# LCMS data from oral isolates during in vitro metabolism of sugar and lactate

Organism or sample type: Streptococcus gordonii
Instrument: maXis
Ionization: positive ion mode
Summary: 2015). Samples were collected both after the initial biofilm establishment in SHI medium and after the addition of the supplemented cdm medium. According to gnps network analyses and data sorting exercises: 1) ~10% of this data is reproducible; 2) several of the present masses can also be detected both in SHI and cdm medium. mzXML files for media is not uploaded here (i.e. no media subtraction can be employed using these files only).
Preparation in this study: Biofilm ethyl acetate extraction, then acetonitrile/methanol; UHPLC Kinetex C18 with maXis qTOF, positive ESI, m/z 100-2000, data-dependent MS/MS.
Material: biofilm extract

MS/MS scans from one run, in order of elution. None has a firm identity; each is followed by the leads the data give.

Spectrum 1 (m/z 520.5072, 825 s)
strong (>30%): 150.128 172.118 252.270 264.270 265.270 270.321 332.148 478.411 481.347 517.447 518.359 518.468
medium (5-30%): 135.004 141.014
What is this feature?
Tentative composition C34H66NO2+. A better scan would help confirm this. Much of the strong signal is not assigned to this ion.

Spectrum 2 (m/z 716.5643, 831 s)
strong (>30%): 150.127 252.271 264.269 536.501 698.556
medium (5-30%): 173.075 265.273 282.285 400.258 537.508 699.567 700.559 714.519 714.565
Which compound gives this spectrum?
Tentative composition C40H78NO9+. Confidence 0.58.
Assigned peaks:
  698.556 = C40H76NO8+ (H2O lost)
  536.501 = C34H66NO3+ (C6H12O6 lost)
  400.258 = C17H38NO9+
  264.269 = C18H34N+
  252.271 = C17H34N+
  150.127 = C10H16N+

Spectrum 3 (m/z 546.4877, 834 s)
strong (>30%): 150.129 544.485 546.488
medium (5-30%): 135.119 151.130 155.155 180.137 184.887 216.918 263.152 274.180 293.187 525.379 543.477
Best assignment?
Fragments with one fitting formula: 155.155 C9H19N2+, 150.129 C10H16N+. No confident formula. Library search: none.

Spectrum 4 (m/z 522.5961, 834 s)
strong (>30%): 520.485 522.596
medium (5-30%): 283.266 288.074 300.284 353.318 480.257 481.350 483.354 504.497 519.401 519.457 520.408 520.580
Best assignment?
Tentative composition C36H76N+. A better scan would help confirm this.

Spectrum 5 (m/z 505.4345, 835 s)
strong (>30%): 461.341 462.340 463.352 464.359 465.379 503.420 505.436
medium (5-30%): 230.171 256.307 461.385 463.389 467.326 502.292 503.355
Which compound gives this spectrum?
Precursor loses C3H6 to 463.389. No confident formula. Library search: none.

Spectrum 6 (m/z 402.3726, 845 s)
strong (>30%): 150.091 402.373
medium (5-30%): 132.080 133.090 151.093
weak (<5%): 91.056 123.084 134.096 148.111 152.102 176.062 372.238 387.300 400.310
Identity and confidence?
Formula candidates: C27H48NO+ 0.18. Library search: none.

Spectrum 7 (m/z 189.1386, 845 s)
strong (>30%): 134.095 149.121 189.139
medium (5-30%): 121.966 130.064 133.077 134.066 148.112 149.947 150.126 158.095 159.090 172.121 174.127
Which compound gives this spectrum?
The ion is C12H17N2+. A better scan would help confirm this. Confidence 0.96.
Assigned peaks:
  189.139 = precursor
  159.090 = C10H11N2+ (C2H6 lost)
  158.095 = C11H12N+ (CH5N lost)
  148.112 = C10H14N+ (C2H3N lost)
  134.095 = C9H12N+ (C3H5N lost)
  133.077 = C8H9N2+ (C4H8 lost)
  130.064 = C9H8N+ (C3H9N lost)

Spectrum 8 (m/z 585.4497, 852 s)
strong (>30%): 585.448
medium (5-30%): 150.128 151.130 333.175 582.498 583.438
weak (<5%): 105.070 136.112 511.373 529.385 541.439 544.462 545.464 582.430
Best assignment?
Precursor loses C4H8 to 529.385. Fragments with one fitting formula: 150.128 C10H16N+, 136.112 C9H14N+. No confident formula. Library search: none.

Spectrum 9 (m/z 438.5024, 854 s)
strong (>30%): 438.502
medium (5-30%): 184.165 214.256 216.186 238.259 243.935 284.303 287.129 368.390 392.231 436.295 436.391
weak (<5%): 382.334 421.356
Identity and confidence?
Tentative composition C30H64N+. A better scan would help confirm this.

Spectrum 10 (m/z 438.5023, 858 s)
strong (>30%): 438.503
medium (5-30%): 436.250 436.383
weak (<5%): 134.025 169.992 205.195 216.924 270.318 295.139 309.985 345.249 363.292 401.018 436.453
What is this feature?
Tentative composition C30H64N+. A better scan would help confirm this.

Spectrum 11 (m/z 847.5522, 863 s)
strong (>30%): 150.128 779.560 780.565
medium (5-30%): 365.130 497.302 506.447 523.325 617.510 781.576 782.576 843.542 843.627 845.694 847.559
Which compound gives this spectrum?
Fragments with one fitting formula: 150.128 C10H16N+. No confident formula. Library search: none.

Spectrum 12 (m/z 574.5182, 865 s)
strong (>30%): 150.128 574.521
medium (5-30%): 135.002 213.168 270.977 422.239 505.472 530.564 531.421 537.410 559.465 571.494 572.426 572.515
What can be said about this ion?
Fragments with one fitting formula: 150.128 C10H16N+. Formula candidates: C37H68NO3+ 0.12. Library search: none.

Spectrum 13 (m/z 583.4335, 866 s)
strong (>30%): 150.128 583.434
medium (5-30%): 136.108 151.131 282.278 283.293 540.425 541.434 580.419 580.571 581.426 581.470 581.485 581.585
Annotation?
Precursor loses HNCO to 540.425. Fragments with one fitting formula: 150.128 C10H16N+. No confident formula. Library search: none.

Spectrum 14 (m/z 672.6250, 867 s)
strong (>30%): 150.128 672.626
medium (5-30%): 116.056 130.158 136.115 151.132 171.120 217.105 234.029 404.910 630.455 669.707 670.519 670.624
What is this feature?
Tentative composition C42H83NNaO3+. This ion alone may not settle the call.
